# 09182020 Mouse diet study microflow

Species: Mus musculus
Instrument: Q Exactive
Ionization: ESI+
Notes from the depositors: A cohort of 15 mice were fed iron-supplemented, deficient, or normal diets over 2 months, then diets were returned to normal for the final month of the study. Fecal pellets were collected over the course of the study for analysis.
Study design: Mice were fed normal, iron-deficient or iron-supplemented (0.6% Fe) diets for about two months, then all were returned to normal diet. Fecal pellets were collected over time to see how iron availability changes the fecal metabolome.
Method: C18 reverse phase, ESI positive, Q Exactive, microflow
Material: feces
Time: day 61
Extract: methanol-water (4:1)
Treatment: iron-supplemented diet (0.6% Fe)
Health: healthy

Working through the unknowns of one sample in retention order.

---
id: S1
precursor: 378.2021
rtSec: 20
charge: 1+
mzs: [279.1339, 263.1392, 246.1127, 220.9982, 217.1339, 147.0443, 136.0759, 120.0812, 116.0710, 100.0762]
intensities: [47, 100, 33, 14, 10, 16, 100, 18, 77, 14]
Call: [M+H]+ of C19H27N3O5; a weak lead is Val-Tyr-Pro, CC(C)C(N)C(=O)NC(Cc1ccc(O)cc1)C(=O)N1CCCC1C(=O)O or something close to it. Likely class: Carboxylic acids and derivatives.
Peak formulas, by exact mass: 100.0762 C5H10NO+ | 116.0710 C5H10NO2+ | 120.0812 C8H10N+ | 136.0759 C8H10NO+ | 147.0443 C9H7O2+ | 217.1339 C13H17N2O+ (C6H11NO4 lost) | 246.1127 C14H16NO3+ (C5H12N2O2 lost) | 263.1392 C14H19N2O3+ (C5H9NO2 lost) | 279.1339 C14H19N2O4+ (C5H9NO lost)
Structure candidates for C19H27N3O5 [M+H]+, most likely first: Val-Tyr-Pro, CC(C)C(N)C(=O)NC(Cc1ccc(O)cc1)C(=O)N1CCCC1C(=O)O 0.13 | NCCCCC(=O)NC(Cc1ccc(O)cc1)C(=O)N1CCCC1C(=O)O (in silico) 0.11 | Tyr-Val-Pro, CC(C)C(NC(=O)C(N)Cc1ccc(O)cc1)C(=O)N1CCCC1C(=O)O 0.07 | not listed 0.69

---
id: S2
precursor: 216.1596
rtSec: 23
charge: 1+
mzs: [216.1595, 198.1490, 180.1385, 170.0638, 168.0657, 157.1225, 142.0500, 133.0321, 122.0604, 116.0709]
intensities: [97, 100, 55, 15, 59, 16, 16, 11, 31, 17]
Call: Ion formula probably C11H22NO3+. The call may need more than this one scan.
Peak formulas, by exact mass: 116.0709 C5H10NO2+ (C6H12O lost) | 157.1225 C9H17O2+ (C2H5NO lost) | 180.1385 C11H18NO+ (2 H2O lost) | 198.1490 C11H20NO2+ (H2O lost) | 216.1595 precursor

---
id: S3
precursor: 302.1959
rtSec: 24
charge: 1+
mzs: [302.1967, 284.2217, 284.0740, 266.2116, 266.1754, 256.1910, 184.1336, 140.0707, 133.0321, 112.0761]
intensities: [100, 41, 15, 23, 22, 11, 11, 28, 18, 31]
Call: Likely formula C15H27NO5 ([M+H]+, ion C15H28NO5+).
Peak formulas, by exact mass: 112.0761 C6H10NO+ (C9H18O4 lost) | 140.0707 C7H10NO2+ (C8H18O3 lost) | 184.1336 C10H18NO2+ (C5H10O3 lost) | 256.1910 C14H26NO3+ (CH2O2 lost) | 266.1754 C15H24NO3+ (2 H2O lost) | 302.1967 precursor
Structure candidates for C15H27NO5 [M+H]+, most likely first: CCCCCC(O)C=CCNC(CCCC(=O)O)C(=O)O (in silico) 0.10 | Glu-C10:0, CCCCCCCCCC(=O)NC(CCC(=O)O)C(=O)O 0.04 | not listed 0.86

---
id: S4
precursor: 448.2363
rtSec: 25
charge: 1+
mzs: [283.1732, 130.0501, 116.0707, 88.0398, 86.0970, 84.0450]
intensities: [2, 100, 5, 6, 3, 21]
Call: Tentative formulas, best first: C21H38NO7S+ (score 0.82, explains 96%). Assuming C21H38NO7S+: fragments: 130.0501 C5H8NO3+, 116.0707 C5H10NO2+, 88.0398 C3H6NO2+, 84.0450 C4H6NO+.

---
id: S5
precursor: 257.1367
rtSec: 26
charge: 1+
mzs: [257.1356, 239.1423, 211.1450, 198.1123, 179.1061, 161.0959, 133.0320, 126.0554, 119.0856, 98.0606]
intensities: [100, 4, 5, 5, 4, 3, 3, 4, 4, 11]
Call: Low-mass fragments fit 119.0856 C9H11+, 98.0606 C5H8NO+.

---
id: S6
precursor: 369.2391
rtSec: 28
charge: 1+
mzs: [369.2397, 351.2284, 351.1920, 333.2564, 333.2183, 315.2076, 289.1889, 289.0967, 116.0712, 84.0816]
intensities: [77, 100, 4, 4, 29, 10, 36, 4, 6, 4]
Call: Likely formula C19H32N2O5 ([M+H]+, ion C19H33N2O5+).
Peak formulas, by exact mass: 84.0816 C5H10N+ | 116.0712 C5H10NO2+ | 315.2076 C19H27N2O2+ (3 H2O lost) | 333.2183 C19H29N2O3+ (2 H2O lost) | 351.2284 C19H31N2O4+ (H2O lost) | 369.2397 precursor
Structure candidates for C19H32N2O5 [M+H]+, most likely first: O=C(O)CCCCCCC1C(=O)NC(=O)N1CCC(O)C1CCCCC1 0.37 | not listed 0.63

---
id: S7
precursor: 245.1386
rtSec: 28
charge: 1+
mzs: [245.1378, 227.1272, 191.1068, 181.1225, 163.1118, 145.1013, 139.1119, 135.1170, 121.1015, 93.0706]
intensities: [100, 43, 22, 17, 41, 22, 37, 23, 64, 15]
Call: Precursor loses 3 H2O to 191.1068, CH2O2 + H2O to 181.1225. Low-mass fragments fit 139.1119 C9H15O+, 135.1170 C10H15+, 93.0706 C7H9+.

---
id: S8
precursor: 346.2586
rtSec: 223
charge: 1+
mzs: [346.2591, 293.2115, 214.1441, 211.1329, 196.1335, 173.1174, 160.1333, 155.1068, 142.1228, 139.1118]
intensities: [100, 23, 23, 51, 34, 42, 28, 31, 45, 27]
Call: Likely formula C18H35NO5 ([M+H]+, ion C18H36NO5+).
Peak formulas, by exact mass: 139.1118 C9H15O+ | 142.1228 C8H16NO+ | 155.1068 C9H15O2+ (C9H21NO3 lost) | 160.1333 C8H18NO2+ (C10H18O3 lost) | 173.1174 C9H17O3+ (C9H19NO2 lost) | 214.1441 C11H20NO3+ (C7H16O2 lost) | 293.2115 C18H29O3+ (2 H2O + NH3 lost) | 346.2591 precursor

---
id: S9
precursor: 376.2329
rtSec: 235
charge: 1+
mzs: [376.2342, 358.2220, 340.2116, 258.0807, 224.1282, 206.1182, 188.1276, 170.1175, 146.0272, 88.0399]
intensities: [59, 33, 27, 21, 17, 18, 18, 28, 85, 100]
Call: Precursor loses 2 H2O to 340.2116. Low-mass fragments fit 170.1175 C9H16NO2+, 88.0399 C3H6NO2+.

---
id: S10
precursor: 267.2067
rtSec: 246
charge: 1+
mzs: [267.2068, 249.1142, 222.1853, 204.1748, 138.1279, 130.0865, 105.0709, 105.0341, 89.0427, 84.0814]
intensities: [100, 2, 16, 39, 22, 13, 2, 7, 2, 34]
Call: [M+H]+ of C15H26N2O2; best candidate, uncertain: 2-amino-6-(2-pentylpyrrol-1-yl)hexanoic acid, CCCCCc1cccn1CCCCC(N)C(=O)O. Likely class: Carboxylic acids and derivatives.
Peak formulas, by exact mass: 84.0814 C5H10N+ (C10H17NO2 lost) | 105.0341 C7H5O+ (C8H22N2O lost) | 105.0709 C8H9+ (C7H18N2O2 lost) | 130.0865 C6H12NO2+ (C9H15N lost) | 138.1279 C9H16N+ (C6H11NO2 lost) | 204.1748 C14H22N+ (CH5NO2 lost) | 222.1853 C14H24NO+ (CH3NO lost) | 267.2068 precursor
Structure candidates for C15H26N2O2 [M+H]+, most likely first: 2-amino-6-(2-pentylpyrrol-1-yl)hexanoic acid, CCCCCc1cccn1CCCCC(N)C(=O)O 0.63 | CCCC=CCC=CC=NCCCCC(N)C(=O)O (in silico) 0.03 | not listed 0.34

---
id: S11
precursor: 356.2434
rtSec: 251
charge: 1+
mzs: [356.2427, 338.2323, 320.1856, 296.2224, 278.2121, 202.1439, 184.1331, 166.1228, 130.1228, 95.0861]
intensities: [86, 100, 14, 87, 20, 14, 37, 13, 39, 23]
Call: The ion is C19H34NO5+.
Peak formulas, by exact mass: 95.0861 C7H11+ | 130.1228 C7H16NO+ | 166.1228 C10H16NO+ (C9H18O4 lost) | 184.1331 C10H18NO2+ (C9H16O3 lost) | 202.1439 C10H20NO3+ (C9H14O2 lost) | 278.2121 C17H28NO2+ (C2H6O3 lost) | 296.2224 C17H30NO3+ (C2H4O2 lost) | 356.2427 precursor

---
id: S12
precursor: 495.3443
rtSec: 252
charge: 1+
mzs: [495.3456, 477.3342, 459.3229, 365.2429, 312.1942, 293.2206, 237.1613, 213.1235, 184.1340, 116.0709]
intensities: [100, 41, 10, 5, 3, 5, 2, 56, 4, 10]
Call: Precursor loses H2O to 477.3342. Low-mass fragments fit 116.0709 C5H10NO2+. Tentative formulas, best first: C27H47N2O6+ (score 0.18, explains 73%).

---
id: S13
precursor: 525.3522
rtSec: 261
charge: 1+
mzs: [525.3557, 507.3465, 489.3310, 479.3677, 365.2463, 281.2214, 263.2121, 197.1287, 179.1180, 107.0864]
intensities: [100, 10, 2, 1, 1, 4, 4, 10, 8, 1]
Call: No confident match or formula.

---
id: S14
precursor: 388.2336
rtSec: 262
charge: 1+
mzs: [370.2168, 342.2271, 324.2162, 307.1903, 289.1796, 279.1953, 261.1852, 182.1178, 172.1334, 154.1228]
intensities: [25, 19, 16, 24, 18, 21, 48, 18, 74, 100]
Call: Likely formula C19H33NO7 ([M+H]+, ion C19H34NO7+).
Peak formulas, by exact mass: 154.1228 C9H16NO+ | 172.1334 C9H18NO2+ | 182.1178 C10H16NO2+ | 261.1852 C17H25O2+ (C2H9NO5 lost) | 279.1953 C17H27O3+ (C2H7NO4 lost) | 289.1796 C18H25O3+ (CH9NO4 lost) | 307.1903 C18H27O4+ (CH7NO3 lost)

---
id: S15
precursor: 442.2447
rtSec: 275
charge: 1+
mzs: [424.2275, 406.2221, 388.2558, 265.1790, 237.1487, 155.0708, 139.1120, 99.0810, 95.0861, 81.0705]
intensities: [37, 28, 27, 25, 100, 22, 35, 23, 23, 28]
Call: Ion formula probably C22H36NO8+. This ion alone may not settle the call.
Peak formulas, by exact mass: 81.0705 C6H9+ | 95.0861 C7H11+ | 99.0810 C6H11O+ | 139.1120 C9H15O+ | 155.0708 C8H11O3+ | 237.1487 C14H21O3+

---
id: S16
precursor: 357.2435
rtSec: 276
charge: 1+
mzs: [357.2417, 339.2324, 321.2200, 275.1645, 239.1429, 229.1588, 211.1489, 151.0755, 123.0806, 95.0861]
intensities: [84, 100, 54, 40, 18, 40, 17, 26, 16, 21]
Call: Likely formula C23H36O5 ([M+H-2H2O]+, ion C23H33O3+). Likely class: Steroids and steroid derivatives.
Peak formulas, by exact mass: 95.0861 C7H11+ | 123.0806 C8H11O+ | 151.0755 C9H11O2+ | 211.1489 C16H19+ (C7H14O3 lost) | 229.1588 C16H21O+ (C7H12O2 lost) | 239.1429 C17H19O+ (C6H14O2 lost) | 275.1645 C17H23O3+ (C6H10 lost) | 339.2324 C23H31O2+ (H2O lost) | 357.2417 precursor
Structure candidates, most likely first: CC(CC(=O)O)C1CCC2C3C(=O)CC4CC(O)CCC4(C)C3CC(O)C12C as [M+H-2H2O]+ 0.45 | CC(CC(=O)O)C1CCC2C3C(=O)CC4CC(=O)CCC4(C)C3CCC12C as [M+H-H2O]+ 0.07 | CC12CCC(O)CC1CC(=O)C1C2CC(O)C2(C)C(CCCC(=O)O)CCC12 as [M+H-2H2O]+ 0.03 | not listed 0.45

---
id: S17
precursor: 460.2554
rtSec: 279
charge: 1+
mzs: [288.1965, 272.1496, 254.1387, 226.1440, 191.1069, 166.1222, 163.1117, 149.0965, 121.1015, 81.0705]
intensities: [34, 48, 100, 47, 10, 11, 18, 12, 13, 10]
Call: Low-mass fragments fit 163.1117 C11H15O+, 149.0965 C10H13O+, 81.0705 C6H9+.

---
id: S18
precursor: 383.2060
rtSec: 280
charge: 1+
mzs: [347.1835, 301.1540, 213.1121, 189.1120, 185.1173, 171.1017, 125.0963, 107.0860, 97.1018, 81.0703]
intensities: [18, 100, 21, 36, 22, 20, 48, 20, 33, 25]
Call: Ion formula probably C20H31O7+.
Peak formulas, by exact mass: 81.0703 C6H9+ | 97.1018 C7H13+ | 107.0860 C8H11+ | 125.0963 C8H13O+ | 171.1017 C9H15O3+ | 185.1173 C10H17O3+ (C10H14O4 lost) | 189.1120 C9H17O4+ (C11H14O3 lost) | 213.1121 C11H17O4+ (C9H14O3 lost)

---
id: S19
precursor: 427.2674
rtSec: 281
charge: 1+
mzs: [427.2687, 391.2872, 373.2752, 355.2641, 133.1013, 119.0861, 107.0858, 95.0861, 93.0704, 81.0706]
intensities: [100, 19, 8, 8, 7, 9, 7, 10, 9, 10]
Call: Low-mass fragments fit 119.0861 C9H11+, 107.0858 C8H11+, 95.0861 C7H11+, 93.0704 C7H9+.

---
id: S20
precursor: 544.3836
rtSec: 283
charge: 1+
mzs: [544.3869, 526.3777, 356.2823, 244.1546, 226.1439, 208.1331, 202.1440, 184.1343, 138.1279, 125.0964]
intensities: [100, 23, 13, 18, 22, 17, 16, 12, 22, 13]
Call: Low-mass fragments fit 138.1279 C9H16N+, 125.0964 C8H13O+.

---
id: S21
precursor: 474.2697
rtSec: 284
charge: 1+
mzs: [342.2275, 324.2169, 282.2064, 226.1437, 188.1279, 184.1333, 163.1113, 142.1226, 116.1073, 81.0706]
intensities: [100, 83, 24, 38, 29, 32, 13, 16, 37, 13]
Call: Ion formula probably C23H40NO9+. The call may need more than this one scan.
Peak formulas, by exact mass: 81.0706 C6H9+ | 116.1073 C6H14NO+ | 142.1226 C8H16NO+ | 163.1113 C11H15O+ | 184.1333 C10H18NO2+ | 188.1279 C9H18NO3+ | 226.1437 C12H20NO3+ | 282.2064 C16H28NO3+ (C7H12O6 lost) | 324.2169 C18H30NO4+ (C5H10O5 lost) | 342.2275 C18H32NO5+ (C5H8O4 lost)
Structure candidates for C23H39NO9 [M+H]+, most likely first: COC(=O)CCC(=O)OCCOCCN1C(C)(C)CC(OC(=O)CCC(=O)OC)CC1(C)C (in silico) 0.10 | not listed 0.90

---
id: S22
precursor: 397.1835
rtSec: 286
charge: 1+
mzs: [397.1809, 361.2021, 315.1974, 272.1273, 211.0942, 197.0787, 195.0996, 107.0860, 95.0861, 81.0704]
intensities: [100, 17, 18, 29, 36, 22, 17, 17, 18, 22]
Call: Low-mass fragments fit 107.0860 C8H11+, 95.0861 C7H11+, 81.0704 C6H9+.

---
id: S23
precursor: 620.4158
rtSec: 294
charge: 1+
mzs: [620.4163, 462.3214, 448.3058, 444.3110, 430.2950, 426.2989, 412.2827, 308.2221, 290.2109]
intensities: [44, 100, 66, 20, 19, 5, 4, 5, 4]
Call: Tentative formulas, best first: C35H58NO8+ (score 0.76, explains 92%). Assuming C35H58NO8+: fragment formulas: 462.3214 C27H44NO5+, 448.3058 C26H42NO5+, 444.3110 C27H42NO4+, 430.2950 C26H40NO4+, 308.2221 C18H30NO3+.

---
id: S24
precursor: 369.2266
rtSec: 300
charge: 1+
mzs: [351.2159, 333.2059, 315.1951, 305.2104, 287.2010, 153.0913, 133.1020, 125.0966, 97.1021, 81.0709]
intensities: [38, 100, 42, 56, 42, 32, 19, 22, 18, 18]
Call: Likely formula C20H32O6 ([M+H]+, ion C20H33O6+).
Peak formulas, by exact mass: 81.0709 C6H9+ | 97.1021 C7H13+ | 125.0966 C8H13O+ | 153.0913 C9H13O2+ | 287.2010 C19H27O2+ (CH6O4 lost) | 333.2059 C20H29O4+ (2 H2O lost)

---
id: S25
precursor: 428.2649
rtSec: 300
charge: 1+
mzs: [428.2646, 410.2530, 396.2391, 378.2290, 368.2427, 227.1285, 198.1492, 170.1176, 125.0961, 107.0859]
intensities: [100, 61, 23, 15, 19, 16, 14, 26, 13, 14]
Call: The ion is C22H38NO7+.
Peak formulas, by exact mass: 107.0859 C8H11+ | 125.0961 C8H13O+ | 170.1176 C9H16NO2+ | 198.1492 C11H20NO2+ | 227.1285 C12H19O4+ | 378.2290 C21H32NO5+ (CH6O2 lost) | 396.2391 C21H34NO6+ (CH4O lost) | 428.2646 precursor

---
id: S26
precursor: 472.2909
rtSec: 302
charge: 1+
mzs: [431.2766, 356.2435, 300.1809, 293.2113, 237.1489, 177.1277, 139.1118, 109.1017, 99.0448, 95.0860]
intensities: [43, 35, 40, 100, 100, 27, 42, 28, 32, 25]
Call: Low-mass fragments fit 139.1118 C9H15O+, 109.1017 C8H13+, 99.0448 C5H7O2+, 95.0860 C7H11+.

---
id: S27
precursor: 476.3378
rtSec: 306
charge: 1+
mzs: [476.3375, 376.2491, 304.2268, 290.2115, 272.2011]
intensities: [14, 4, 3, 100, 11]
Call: Tentative formulas, best first: C28H46NO5+ (score 0.54, explains 91%). Assuming C28H46NO5+: fragments: 376.2491 C22H34NO4+, 290.2115 C18H28NO2+, 272.2011 C18H26NO+.

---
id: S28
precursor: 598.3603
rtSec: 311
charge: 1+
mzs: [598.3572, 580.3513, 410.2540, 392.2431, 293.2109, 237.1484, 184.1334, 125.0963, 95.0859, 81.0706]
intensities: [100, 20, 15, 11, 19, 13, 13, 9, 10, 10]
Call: Precursor loses H2O to 580.3513. Low-mass fragments fit 125.0963 C8H13O+, 95.0859 C7H11+, 81.0706 C6H9+.

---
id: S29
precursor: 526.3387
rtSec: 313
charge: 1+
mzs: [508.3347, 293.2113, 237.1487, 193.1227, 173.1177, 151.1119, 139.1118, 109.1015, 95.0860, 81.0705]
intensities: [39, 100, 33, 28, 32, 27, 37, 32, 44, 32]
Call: Low-mass fragments fit 173.1177 C9H17O3+, 151.1119 C10H15O+, 139.1118 C9H15O+, 109.1015 C8H13+, 95.0860 C7H11+, 81.0705 C6H9+.

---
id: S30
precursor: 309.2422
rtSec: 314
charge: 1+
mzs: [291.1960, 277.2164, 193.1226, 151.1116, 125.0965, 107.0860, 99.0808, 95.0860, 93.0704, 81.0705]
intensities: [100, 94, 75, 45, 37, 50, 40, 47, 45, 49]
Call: The ion is C19H33O3+. Likely class: Fatty Acyls.
Peak formulas, by exact mass: 81.0705 C6H9+ | 93.0704 C7H9+ | 95.0860 C7H11+ | 99.0808 C6H11O+ | 107.0860 C8H11+ | 125.0965 C8H13O+ (C11H20O2 lost) | 151.1116 C10H15O+ (C9H18O2 lost) | 193.1226 C12H17O2+ (C7H16O lost) | 277.2164 C18H29O2+ (CH4O lost)

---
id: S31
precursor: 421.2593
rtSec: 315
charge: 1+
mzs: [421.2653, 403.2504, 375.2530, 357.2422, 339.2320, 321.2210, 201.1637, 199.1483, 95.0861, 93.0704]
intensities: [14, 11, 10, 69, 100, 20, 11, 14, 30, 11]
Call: Likely formula C24H36O6 ([M+H]+, ion C24H37O6+). Likely class: Steroids and steroid derivatives.
Peak formulas, by exact mass: 93.0704 C7H9+ | 95.0861 C7H11+ | 199.1483 C15H19+ | 201.1637 C15H21+ | 339.2320 C23H31O2+ (CH6O4 lost) | 357.2422 C23H33O3+ (CH2O2 + H2O lost) | 375.2530 C23H35O4+ (CH2O2 lost)

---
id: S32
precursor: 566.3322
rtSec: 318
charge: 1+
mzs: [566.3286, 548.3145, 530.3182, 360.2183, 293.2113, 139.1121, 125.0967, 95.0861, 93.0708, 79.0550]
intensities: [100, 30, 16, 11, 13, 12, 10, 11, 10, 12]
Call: Low-mass fragments fit 139.1121 C9H15O+, 125.0967 C8H13O+, 95.0861 C7H11+.

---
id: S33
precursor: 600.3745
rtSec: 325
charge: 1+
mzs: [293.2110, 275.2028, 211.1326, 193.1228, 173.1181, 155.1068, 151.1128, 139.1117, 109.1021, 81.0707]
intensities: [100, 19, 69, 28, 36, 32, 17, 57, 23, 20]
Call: Low-mass fragments fit 173.1181 C9H17O3+, 155.1068 C9H15O2+, 139.1117 C9H15O+.

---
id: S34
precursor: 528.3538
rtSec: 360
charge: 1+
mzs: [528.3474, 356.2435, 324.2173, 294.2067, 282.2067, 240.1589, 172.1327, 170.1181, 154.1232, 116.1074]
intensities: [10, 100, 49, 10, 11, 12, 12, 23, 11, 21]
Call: Low-mass fragments fit 170.1181 C9H16NO2+, 154.1232 C9H16NO+, 116.1074 C6H14NO+.
